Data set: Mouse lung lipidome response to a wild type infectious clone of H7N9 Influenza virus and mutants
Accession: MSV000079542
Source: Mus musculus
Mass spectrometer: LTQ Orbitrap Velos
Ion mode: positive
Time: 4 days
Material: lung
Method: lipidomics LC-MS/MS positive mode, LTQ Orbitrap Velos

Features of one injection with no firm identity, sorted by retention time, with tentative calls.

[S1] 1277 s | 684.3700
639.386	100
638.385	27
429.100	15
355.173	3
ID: Reads as siloxane background ion. This scan alone may not settle the call.

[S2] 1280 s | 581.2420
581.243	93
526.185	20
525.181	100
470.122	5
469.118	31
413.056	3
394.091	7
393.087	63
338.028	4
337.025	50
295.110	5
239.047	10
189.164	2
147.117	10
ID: Precursor loses C4H8 to 525.181. By mass alone: 147.117 C11H15+.

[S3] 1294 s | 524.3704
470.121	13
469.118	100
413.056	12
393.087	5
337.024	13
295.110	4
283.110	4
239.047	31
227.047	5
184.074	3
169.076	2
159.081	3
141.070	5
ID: Fragments: 283.110 C14H20O4P+, 227.047 C10H12O4P+, 141.070 C11H9+. Composition C26H55NO7P+; not identified further. Some main peaks are unassigned, so the spectrum may be mixed.

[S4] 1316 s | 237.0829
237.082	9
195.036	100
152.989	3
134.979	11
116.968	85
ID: Reads as calcium adduct ion (CaC8H21O3S+).

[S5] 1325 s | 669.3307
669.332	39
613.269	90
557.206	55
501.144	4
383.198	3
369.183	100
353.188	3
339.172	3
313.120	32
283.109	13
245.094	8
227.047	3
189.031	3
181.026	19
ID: Precursor loses C4H8 to 613.269. Tentative formulas, best first: C41H46N2NaO5+ (score 0.12, explains 100%).

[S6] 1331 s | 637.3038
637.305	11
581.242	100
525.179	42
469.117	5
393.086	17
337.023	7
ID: Precursor loses C4H8 to 581.242. Tentatively CC(C)(C)c1ccc(OP2(=O)OCC3(CO2)COP(=O)(Oc2ccc(C(C)(C)C)cc2C(C)(C)C)OC3)c(C(C)(C)C)c1 (C33H50O8P2, [M+H]+). This scan alone may not settle the call.
Ranked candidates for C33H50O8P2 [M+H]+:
CC(C)(C)c1ccc(OP2(=O)OCC3(CO2)COP(=O)(Oc2ccc(C(C)(C)C)cc2C(C)(C)C)OC3)c(C(C)(C)C)c1, p=58%
other, p=42%

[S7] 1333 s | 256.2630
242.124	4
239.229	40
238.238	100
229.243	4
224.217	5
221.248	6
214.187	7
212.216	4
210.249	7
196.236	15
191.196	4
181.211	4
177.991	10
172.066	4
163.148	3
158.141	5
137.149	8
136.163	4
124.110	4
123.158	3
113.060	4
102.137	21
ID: Ion formula probably C16H34NO+. Some main peaks are unassigned, so the spectrum may be mixed.

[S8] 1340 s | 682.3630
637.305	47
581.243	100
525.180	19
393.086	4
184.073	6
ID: Precursor loses C2H7N to 637.305. Tentative formulas, best first: C31H56NO15+ (score 0.68, explains 92%).

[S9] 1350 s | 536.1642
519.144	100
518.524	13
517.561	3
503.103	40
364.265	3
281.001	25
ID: Reads as siloxane background ion. This scan alone may not settle the call.

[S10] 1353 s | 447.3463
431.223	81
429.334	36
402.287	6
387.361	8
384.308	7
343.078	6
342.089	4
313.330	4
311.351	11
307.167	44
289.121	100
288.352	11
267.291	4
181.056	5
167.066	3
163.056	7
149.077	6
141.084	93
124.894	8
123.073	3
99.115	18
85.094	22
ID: Ion formula probably C28H47O4+. This scan alone may not settle the call. Some main peaks are unassigned, so the spectrum may be mixed.

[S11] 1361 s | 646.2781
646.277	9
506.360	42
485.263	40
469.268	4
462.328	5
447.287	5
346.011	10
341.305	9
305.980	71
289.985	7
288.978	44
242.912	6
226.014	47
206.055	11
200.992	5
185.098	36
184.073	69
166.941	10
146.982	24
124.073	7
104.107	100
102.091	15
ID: By mass alone: 104.107 C5H14NO+, 102.091 C5H12NO+.

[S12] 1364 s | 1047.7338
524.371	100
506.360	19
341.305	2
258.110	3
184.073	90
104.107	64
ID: Composition C52H109N2O14P2+; not identified further.

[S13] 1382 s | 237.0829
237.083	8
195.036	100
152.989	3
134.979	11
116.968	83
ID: Reads as calcium adduct ion (CaC8H21O3S+).

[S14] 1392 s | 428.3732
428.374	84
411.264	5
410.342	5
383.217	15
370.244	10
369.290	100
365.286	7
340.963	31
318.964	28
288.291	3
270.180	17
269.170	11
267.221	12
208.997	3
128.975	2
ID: Ion formula probably C25H50NO4+. This scan alone may not settle the call.

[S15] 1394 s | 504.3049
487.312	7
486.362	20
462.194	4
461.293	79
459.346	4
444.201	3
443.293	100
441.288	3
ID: Composition C23H48NNaO7P+; not identified further. This scan alone may not settle the call.

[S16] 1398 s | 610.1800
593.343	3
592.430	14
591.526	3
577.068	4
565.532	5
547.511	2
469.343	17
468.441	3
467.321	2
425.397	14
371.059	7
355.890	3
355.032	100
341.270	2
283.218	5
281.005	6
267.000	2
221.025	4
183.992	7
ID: Reads as siloxane background ion. This scan alone may not settle the call.

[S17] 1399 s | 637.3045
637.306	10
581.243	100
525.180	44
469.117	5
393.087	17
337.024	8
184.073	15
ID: Precursor loses C4H8 to 581.243. Tentative formulas, best first: C27H50NaO15+ (score 0.43, explains 100%).

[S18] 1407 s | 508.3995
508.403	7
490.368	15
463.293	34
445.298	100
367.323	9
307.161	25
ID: Ion formula probably C30H54NO5+. This scan alone may not settle the call. Some main peaks are unassigned, so the spectrum may be mixed.

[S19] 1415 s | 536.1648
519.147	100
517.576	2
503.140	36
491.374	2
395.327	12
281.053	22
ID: Reads as siloxane background ion. This scan alone may not settle the call.

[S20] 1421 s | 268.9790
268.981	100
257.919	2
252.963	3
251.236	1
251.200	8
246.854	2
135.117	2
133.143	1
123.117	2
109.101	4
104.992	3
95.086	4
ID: Not annotated.

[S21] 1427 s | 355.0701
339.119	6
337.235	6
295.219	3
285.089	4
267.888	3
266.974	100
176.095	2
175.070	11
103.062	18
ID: Reads as siloxane background ion. This scan alone may not settle the call.

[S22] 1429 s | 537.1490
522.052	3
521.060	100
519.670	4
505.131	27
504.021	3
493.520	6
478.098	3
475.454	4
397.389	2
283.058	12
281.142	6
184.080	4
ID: Reads as siloxane background ion. This scan alone may not settle the call.
